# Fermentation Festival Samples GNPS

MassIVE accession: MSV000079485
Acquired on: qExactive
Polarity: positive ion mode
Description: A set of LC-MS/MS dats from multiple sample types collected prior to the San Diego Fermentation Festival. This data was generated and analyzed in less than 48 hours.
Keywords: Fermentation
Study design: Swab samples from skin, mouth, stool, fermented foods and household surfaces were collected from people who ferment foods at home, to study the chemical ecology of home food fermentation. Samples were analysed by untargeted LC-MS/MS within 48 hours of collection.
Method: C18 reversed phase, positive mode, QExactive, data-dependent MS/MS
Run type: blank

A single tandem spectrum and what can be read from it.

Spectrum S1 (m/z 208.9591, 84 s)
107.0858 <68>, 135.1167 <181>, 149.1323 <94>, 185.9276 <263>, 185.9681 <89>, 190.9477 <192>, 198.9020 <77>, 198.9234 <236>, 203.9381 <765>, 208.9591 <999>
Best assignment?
Unassigned.
